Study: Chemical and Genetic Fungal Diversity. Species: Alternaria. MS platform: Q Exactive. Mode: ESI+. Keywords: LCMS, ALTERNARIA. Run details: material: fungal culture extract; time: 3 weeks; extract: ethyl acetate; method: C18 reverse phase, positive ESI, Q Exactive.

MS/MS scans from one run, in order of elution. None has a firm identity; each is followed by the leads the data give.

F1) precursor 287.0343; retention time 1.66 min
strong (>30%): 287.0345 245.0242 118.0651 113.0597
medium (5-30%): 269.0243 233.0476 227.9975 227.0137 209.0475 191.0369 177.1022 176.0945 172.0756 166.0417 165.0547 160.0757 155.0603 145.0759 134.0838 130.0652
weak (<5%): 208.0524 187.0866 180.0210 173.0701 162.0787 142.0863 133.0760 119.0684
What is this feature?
C12H13Cl2N2O2+; most likely C12H12Cl2N2O2 as [M+H]+. No structure assigned. Confidence 0.82.
Fragment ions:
- 113.0597 = C6H9O2+
- 118.0651 = C8H8N+
- 130.0652 = C9H8N+
- 133.0760 = C8H9N2+
- 134.0838 = C8H10N2+•
- 142.0863 = C7H12NO2+
- 145.0759 = C9H9N2+
- 155.0603 = C10H7N2+
- 160.0757 = C10H10NO+
- 166.0417 = C9H9ClN+
- 172.0756 = C11H10NO+
- 173.0701 = C10H9N2O+
- 176.0945 = C10H12N2O+•
- 177.1022 = C10H13N2O+
- 180.0210 = C9H7ClNO+
- 187.0866 = C11H11N2O+ (CH2Cl2O lost)
- 191.0369 = C10H8ClN2+ (C2H5ClO2 lost)
- 208.0524 = C11H11ClNO+ (CH2ClNO lost)
- 209.0475 = C10H10ClN2O+ (C2H3ClO lost)
- 227.0137 = C10H9Cl2N2+ (C2H4O2 lost)
- 227.9975 = C10H8Cl2NO+ (C2H5NO lost)
- 233.0476 = C12H10ClN2O+ (H3ClO lost)
- 245.0242 = C10H11Cl2N2O+ (C2H2O lost)
- 269.0243 = C12H11Cl2N2O+ (H2O lost)
- 287.0345 = C12H13Cl2N2O2+ precursor

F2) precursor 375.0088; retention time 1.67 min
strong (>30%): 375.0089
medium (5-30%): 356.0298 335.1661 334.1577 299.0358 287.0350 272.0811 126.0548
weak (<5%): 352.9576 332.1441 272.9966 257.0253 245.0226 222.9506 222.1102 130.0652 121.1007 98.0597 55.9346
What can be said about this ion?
Small ions: 130.0652 C9H8N+, 126.0548 C6H8NO2+, 121.1007 C9H13+, 98.0597 C5H8NO+. No confident formula. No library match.

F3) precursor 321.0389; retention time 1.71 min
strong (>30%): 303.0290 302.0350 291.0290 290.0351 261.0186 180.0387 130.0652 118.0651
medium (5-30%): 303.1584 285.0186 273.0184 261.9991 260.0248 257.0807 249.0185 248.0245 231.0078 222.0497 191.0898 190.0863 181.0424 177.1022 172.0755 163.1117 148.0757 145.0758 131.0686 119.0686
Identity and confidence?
Neutral losses: H2O to 303.0290, CH2O to 291.0290, C2H4O2 to 261.0186. Small ions: 145.0758 C9H9N2+, 130.0652 C9H8N+, 118.0651 C8H8N+. No confident formula. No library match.

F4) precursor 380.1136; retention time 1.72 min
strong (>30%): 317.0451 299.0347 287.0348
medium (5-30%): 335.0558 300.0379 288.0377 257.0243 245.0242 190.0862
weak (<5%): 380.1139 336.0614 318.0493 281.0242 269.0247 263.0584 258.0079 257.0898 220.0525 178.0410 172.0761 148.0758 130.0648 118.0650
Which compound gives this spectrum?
Neutral losses: C2H7N to 335.0558. Tentative formulas, best first: C21H18NO6+, score 0.28. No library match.

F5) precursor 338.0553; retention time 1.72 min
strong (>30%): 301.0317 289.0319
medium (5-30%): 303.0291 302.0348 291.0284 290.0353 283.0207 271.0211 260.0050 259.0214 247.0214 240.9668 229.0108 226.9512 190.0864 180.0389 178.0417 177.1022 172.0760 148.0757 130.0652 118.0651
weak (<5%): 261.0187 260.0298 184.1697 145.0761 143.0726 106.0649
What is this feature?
Reads as inorganic or metal-containing ion. A better scan would help confirm this. Confidence 0.71.

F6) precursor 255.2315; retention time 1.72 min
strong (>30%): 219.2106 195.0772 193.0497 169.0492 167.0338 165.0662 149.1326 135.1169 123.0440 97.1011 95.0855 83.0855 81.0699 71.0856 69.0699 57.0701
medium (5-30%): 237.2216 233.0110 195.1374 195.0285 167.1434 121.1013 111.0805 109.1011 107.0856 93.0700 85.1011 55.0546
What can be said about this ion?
Composition C16H31O2+; not identified further. Confidence 1.00.
Fragment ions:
- 55.0546 = C4H7+
- 57.0701 = C4H9+
- 69.0699 = C5H9+
- 71.0856 = C5H11+
- 81.0699 = C6H9+
- 83.0855 = C6H11+
- 85.1011 = C6H13+
- 93.0700 = C7H9+
- 95.0855 = C7H11+
- 97.1011 = C7H13+
- 107.0856 = C8H11+
- 109.1011 = C8H13+
- 111.0805 = C7H11O+
- 121.1013 = C9H13+
- 135.1169 = C10H15+
- 167.1434 = C11H19O+ (C5H12O lost)
- 219.2106 = C16H27+ (2 H2O lost)
- 237.2216 = C16H29O+ (H2O lost)

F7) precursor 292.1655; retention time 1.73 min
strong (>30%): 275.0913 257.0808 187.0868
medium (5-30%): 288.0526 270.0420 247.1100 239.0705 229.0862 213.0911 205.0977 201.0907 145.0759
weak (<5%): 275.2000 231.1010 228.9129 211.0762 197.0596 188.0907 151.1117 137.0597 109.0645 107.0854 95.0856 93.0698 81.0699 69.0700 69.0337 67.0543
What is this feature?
Composition C15H22N3O3+; not identified further. A better scan would help confirm this. Some main peaks are unassigned, so the spectrum may be mixed.

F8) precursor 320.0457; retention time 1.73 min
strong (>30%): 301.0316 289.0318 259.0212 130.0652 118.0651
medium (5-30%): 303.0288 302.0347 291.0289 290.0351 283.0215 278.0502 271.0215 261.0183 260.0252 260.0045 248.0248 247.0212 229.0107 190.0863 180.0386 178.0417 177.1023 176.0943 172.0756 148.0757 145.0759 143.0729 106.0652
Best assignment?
Ion formula probably C13H12NaO8+. What was isolated is the M+1 isotope of that ion. Confidence 0.50.

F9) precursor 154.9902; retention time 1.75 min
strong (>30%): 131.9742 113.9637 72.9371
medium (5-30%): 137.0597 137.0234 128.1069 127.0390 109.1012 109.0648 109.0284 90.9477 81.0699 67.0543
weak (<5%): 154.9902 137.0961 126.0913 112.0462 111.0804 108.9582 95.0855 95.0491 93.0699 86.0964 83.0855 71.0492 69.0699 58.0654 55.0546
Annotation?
Probably not a sample metabolite as such: iron adduct ion, FeC4H7N2O+. Confidence 0.93.

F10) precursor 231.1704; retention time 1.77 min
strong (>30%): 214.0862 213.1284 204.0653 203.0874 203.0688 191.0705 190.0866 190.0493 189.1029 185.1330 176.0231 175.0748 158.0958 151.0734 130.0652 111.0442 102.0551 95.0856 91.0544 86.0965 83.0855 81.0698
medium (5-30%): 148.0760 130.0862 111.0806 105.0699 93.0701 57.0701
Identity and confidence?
Ion formula probably C11H23N2O3+. A better scan would help confirm this.

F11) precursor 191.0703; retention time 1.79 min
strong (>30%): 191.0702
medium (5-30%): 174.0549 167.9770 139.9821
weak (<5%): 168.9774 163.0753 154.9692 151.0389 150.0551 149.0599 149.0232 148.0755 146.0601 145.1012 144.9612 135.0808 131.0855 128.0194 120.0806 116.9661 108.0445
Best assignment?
Ion formula probably C11H11O3+. A better scan would help confirm this.

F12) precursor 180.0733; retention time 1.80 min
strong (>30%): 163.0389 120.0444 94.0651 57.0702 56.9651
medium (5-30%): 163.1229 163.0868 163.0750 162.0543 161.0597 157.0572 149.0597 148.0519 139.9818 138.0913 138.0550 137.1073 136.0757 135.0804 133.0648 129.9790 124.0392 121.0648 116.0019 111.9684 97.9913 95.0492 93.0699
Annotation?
Small ions: 57.0702 C4H9+. No confident formula. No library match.

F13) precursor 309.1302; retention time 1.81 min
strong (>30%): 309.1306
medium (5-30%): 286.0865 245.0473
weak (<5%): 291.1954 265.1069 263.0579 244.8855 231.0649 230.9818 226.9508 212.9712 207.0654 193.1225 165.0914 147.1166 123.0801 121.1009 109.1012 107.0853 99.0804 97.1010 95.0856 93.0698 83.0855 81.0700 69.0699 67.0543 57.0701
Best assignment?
Ion formula probably C14H22NaO6+. A better scan would help confirm this.

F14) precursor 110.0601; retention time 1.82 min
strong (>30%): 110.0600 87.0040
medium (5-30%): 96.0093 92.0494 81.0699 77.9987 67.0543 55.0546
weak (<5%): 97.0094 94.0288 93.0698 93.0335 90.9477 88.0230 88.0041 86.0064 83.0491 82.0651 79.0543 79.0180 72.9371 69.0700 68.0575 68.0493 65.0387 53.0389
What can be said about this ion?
C6H8NO+; most likely C6H7NO as [M+H]+. No structure assigned.

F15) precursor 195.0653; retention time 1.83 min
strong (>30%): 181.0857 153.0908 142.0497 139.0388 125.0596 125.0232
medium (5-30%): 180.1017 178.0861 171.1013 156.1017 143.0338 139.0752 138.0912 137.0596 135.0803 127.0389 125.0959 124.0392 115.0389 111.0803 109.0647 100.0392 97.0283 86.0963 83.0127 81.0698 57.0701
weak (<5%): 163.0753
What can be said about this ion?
C10H11O4+; most likely C10H10O4 as [M+H]+. No structure assigned. Some main peaks are unassigned, so the spectrum may be mixed.
